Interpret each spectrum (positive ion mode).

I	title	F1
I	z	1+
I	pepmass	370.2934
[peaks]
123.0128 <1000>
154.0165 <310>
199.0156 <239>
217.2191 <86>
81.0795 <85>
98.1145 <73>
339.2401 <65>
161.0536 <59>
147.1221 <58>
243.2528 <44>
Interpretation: Tentative composition C21H40NO4+. This scan alone may not settle the call. Some main peaks are unassigned, so the spectrum may be mixed. Elutes at 12.2 min.

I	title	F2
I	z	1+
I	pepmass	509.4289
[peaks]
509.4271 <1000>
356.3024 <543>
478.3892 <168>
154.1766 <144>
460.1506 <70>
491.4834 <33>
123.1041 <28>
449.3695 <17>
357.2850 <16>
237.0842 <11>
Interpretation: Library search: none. Formula candidates: C30H57N2O4+ 0.41. Precursor loses CH5N to 478.3892. Elutes at 12.2 min.

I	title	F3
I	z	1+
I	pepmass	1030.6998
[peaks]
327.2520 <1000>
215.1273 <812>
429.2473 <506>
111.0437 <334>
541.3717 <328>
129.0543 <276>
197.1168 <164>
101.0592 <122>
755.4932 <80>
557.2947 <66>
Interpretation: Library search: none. No confident formula. By mass alone: 129.0543 C6H9O3+, 111.0437 C6H7O2+, 101.0592 C5H9O2+. Elutes at 12.3 min.

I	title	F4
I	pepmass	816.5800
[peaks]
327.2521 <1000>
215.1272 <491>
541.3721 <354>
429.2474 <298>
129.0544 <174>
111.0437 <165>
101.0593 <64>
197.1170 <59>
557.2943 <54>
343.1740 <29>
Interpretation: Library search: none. No confident formula. By mass alone: 129.0544 C6H9O3+, 111.0437 C6H7O2+, 101.0593 C5H9O2+. Elutes at 11.9 min.

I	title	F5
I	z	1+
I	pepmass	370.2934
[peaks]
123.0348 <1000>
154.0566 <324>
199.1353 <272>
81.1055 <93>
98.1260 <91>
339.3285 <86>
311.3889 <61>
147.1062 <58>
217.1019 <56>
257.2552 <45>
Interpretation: Tentative composition C21H40NO4+. This scan alone may not settle the call. Elutes at 12.4 min.

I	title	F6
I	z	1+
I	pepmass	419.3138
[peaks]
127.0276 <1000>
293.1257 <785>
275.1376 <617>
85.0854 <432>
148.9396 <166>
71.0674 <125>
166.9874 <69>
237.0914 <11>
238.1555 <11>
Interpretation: The ion is C26H43O4+. This scan alone may not settle the call. Some main peaks are unassigned, so the spectrum may be mixed. Elutes at 12.8 min.

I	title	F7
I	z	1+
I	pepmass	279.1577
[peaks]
149.0229 <1000> <C8H5O3+>
95.0848 <154> <C7H11+>
109.1010 <107> <C8H13+>
137.1321 <99> <C10H17+>
123.1164 <99> <C9H15+>
261.2206 <43>
173.1316 <41> <C13H17+>
195.1366 <34>
209.1539 <34>
243.2091 <33>
Interpretation: C16H23O4+; most likely C16H22O4 as [M+H]+. No structure assigned. Likely class: Benzene and substituted derivatives. Confidence 0.94. Elutes at 11.3 min.
Possible structures for C16H22O4 [M+H]+ (probability): Dibutyl phthalate, CCCCOC(=O)c1ccccc1C(=O)OCCCC: 0.30 | Diisobutyl phthalate, CC(C)COC(=O)c1ccccc1C(=O)OCC(C)C: 0.07 | MEHP, CCCCC(CC)COC(=O)c1ccccc1C(=O)O: 0.05 | other: 0.58

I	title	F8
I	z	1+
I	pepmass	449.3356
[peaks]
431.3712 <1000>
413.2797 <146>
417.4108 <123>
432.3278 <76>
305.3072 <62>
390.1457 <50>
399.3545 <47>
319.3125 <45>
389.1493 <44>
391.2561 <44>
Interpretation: Tentative composition C26H45N2O4+. This scan alone may not settle the call. Some main peaks are unassigned, so the spectrum may be mixed. Elutes at 11.4 min.

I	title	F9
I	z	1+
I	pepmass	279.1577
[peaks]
149.0230 <1000> <C8H5O3+>
95.0851 <71> <C7H11+>
123.1166 <62> <C9H15+>
137.1316 <54> <C10H17+>
109.1008 <42> <C8H13+>
261.2197 <39>
220.9697 <37>
173.1322 <25>
271.3007 <16>
202.1174 <14>
Interpretation: Tentatively Dibutyl phthalate, CCCCOC(=O)c1ccccc1C(=O)OCCCC or a related isomer (C16H22O4, [M+H]+). Confidence 0.51. Elutes at 12.2 min.
Possible structures for C16H22O4 [M+H]+ (probability): Dibutyl phthalate, CCCCOC(=O)c1ccccc1C(=O)OCCCC: 0.51 | Diisobutyl phthalate, CC(C)COC(=O)c1ccccc1C(=O)OCC(C)C: 0.07 | MEHP, CCCCC(CC)COC(=O)c1ccccc1C(=O)O: 0.05 | other: 0.37

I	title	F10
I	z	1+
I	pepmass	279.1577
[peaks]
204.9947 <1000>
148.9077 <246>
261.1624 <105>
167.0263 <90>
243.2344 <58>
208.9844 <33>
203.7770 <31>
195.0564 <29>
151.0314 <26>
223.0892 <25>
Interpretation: The ion is C16H23O4+. This scan alone may not settle the call. Some main peaks are unassigned, so the spectrum may be mixed. Elutes at 11.3 min.

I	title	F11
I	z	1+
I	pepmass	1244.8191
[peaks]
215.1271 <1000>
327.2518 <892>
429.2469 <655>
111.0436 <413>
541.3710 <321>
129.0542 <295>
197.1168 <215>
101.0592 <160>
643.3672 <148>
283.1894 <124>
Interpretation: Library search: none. No confident formula. By mass alone: 129.0542 C6H9O3+, 111.0436 C6H7O2+, 101.0592 C5H9O2+. Elutes at 12.4 min.

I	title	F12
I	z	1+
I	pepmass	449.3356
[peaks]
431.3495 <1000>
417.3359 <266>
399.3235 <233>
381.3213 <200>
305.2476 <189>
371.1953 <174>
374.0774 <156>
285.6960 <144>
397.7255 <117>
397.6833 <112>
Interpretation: Tentative composition C26H45N2O4+. This scan alone may not settle the call. Elutes at 11.4 min.

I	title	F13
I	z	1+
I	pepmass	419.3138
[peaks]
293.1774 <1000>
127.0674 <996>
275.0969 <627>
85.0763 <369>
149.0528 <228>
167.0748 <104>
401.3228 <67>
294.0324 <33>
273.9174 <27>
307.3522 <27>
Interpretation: Tentative composition C26H43O4+. This scan alone may not settle the call. Some main peaks are unassigned, so the spectrum may be mixed. Elutes at 12.5 min.

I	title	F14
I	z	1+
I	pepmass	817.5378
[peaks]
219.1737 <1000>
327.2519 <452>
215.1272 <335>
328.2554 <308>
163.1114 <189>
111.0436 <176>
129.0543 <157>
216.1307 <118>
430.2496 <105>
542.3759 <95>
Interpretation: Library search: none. No confident formula. By mass alone: 163.1114 C11H15O+, 129.0543 C6H9O3+, 111.0436 C6H7O2+. Elutes at 11.9 min.

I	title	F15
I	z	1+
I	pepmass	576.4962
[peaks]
149.0227 <1000> <C8H5O3+>
193.0489 <597> <C10H9O4+>
533.1045 <152>
109.1006 <120> <C8H13+>
279.2310 <119> <C18H31O2+>
295.2238 <105>
95.0846 <98> <C7H11+>
558.5433 <88>
123.1165 <88> <C9H15+>
559.4734 <79>
Interpretation: Tentative composition C36H66NO4+. Confidence 0.75. Elutes at 11.7 min.
Possible structures for C36H62O4 [M+NH4]+ (probability): FAHFA 18:2/18:2, CCCCCC=CCC=CCCCCCCCC(=O)OC(C=CCC=CCCCCC)CCCCCCC(=O)O: 0.06 | CCCCCC=CCC=CCCCCCCCC(=O)OC(CC=CCC=CCCCCCCCC(=O)O)CCC: 0.04 | other: 0.90

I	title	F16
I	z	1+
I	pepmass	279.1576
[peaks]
149.0230 <1000> <C8H5O3+>
95.0850 <299> <C7H11+>
123.1166 <175> <C9H15+>
109.1007 <169> <C8H13+>
137.1321 <149> <C10H17+>
209.1531 <98> <C13H21O2+>
261.2199 <96>
195.1373 <77> <C12H19O2+>
173.1324 <72> <C13H17+>
151.1474 <61> <C11H19+>
Interpretation: C16H23O4+; most likely C16H22O4 as [M+H]+. No structure assigned. Confidence 0.98. Elutes at 11.6 min.
Possible structures for C16H22O4 [M+H]+ (probability): Dibutyl phthalate, CCCCOC(=O)c1ccccc1C(=O)OCCCC: 0.30 | Diisobutyl phthalate, CC(C)COC(=O)c1ccccc1C(=O)OCC(C)C: 0.10 | MEHP, CCCCC(CC)COC(=O)c1ccccc1C(=O)O: 0.04 | other: 0.56

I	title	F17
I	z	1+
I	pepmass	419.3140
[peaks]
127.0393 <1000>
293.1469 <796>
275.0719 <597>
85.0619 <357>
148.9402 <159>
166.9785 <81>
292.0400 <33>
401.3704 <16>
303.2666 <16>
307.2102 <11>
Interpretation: Tentative composition C26H43O4+. This scan alone may not settle the call. Some main peaks are unassigned, so the spectrum may be mixed. Elutes at 12.7 min.

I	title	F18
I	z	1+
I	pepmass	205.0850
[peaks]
149.0947 <1000> <C10H13O+>
105.0412 <195>
187.1767 <187>
104.1207 <152>
163.9269 <127>
102.0507 <61>
120.9028 <41>
189.1665 <36>
Interpretation: Tentative composition C12H13O3+. This scan alone may not settle the call. Confidence 0.70. Elutes at 12.3 min.

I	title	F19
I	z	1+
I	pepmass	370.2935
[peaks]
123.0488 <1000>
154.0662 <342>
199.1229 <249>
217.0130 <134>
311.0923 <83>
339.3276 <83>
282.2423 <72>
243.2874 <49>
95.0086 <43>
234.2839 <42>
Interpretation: Tentative composition C21H40NO4+. Elutes at 12.7 min.

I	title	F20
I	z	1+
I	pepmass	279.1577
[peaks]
149.0230 <1000> <C8H5O3+>
95.0848 <109> <C7H11+>
123.1166 <77> <C9H15+>
109.1006 <71> <C8H13+>
137.1321 <45> <C10H17+>
220.9686 <29>
261.2198 <25>
158.9046 <24>
243.2113 <22>
209.1518 <21>
Interpretation: Tentatively Dibutyl phthalate, CCCCOC(=O)c1ccccc1C(=O)OCCCC or a related isomer (C16H22O4, [M+H]+). Confidence 0.51. Elutes at 12.4 min.
Possible structures for C16H22O4 [M+H]+ (probability): Dibutyl phthalate, CCCCOC(=O)c1ccccc1C(=O)OCCCC: 0.51 | Diisobutyl phthalate, CC(C)COC(=O)c1ccccc1C(=O)OCC(C)C: 0.07 | MEHP, CCCCC(CC)COC(=O)c1ccccc1C(=O)O: 0.05 | other: 0.37

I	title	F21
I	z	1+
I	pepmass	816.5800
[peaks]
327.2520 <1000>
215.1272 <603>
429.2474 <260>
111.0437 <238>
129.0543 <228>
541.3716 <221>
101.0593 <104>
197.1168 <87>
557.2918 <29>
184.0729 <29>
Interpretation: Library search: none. No confident formula. By mass alone: 129.0543 C6H9O3+, 111.0437 C6H7O2+, 101.0593 C5H9O2+. Elutes at 12.1 min.

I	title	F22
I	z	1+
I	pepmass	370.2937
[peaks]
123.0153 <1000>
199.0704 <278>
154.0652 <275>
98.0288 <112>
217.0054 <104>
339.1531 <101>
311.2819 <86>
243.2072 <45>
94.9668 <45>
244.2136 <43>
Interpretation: Tentative composition C21H40NO4+. This scan alone may not settle the call. Elutes at 11.5 min.

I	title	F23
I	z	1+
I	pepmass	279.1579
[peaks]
149.0229 <1000> <C8H5O3+>
95.0850 <233> <C7H11+>
109.1009 <167> <C8H13+>
123.1165 <156> <C9H15+>
137.1319 <129> <C10H17+>
261.2200 <73>
173.1317 <68> <C13H17+>
195.1373 <65> <C12H19O2+>
209.1528 <56> <C13H21O2+>
121.1002 <50> <C9H13+>
Interpretation: C16H23O4+; most likely C16H22O4 as [M+H]+. No structure assigned. Confidence 0.99. Elutes at 11.5 min.
Possible structures for C16H22O4 [M+H]+ (probability): Dibutyl phthalate, CCCCOC(=O)c1ccccc1C(=O)OCCCC: 0.30 | Diisobutyl phthalate, CC(C)COC(=O)c1ccccc1C(=O)OCC(C)C: 0.10 | MEHP, CCCCC(CC)COC(=O)c1ccccc1C(=O)O: 0.04 | other: 0.56

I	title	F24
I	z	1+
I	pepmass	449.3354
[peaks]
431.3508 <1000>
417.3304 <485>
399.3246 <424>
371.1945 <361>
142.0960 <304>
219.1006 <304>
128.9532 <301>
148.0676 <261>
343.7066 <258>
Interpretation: Tentative composition C26H45N2O4+. This scan alone may not settle the call. Elutes at 11.7 min.

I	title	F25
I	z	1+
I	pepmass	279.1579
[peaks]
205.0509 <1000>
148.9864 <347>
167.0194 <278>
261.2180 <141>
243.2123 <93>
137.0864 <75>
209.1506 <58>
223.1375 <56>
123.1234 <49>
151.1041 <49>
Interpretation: The ion is C16H23O4+. This scan alone may not settle the call. Some main peaks are unassigned, so the spectrum may be mixed. Elutes at 11.5 min.

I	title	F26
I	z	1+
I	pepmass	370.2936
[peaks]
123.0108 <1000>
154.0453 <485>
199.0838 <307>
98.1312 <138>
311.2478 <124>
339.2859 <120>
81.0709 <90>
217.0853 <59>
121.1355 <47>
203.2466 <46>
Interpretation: Tentative composition C21H40NO4+. This scan alone may not settle the call. Elutes at 12.6 min.

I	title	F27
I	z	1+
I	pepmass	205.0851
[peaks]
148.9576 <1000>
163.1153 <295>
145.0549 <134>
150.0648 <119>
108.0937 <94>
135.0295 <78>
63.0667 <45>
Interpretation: Tentative composition C12H13O3+. This scan alone may not settle the call. Some main peaks are unassigned, so the spectrum may be mixed. Elutes at 12.2 min.

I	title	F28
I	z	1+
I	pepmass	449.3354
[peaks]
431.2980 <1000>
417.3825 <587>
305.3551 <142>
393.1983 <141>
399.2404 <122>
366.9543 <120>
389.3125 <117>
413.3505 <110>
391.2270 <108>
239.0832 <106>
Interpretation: The ion is C26H45N2O4+. This scan alone may not settle the call. Some main peaks are unassigned, so the spectrum may be mixed. Elutes at 11.7 min.

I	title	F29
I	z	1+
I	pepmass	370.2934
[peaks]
370.2939 <1000> <C21H40NO4+ precursor>
123.0649 <808> <C4H11O4+>
154.0683 <314>
199.1712 <246>
339.2423 <98>
217.2668 <81>
134.9912 <76>
311.3850 <71>
98.1352 <61>
233.2844 <49>
Interpretation: Tentative composition C21H40NO4+. This scan alone may not settle the call. Confidence 0.84. Elutes at 11.8 min.

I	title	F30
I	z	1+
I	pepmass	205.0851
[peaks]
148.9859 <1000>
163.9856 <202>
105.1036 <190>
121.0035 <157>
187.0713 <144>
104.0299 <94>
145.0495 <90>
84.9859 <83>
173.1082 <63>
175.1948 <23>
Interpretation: Tentative composition C12H13O3+. This scan alone may not settle the call. Some main peaks are unassigned, so the spectrum may be mixed. Elutes at 11.4 min.

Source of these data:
Organism: Homo sapiens
Acquired on: LTQ Velos ETD
Material: blood plasma
Method: LC-MS/MS lipidomics, positive mode
Clinical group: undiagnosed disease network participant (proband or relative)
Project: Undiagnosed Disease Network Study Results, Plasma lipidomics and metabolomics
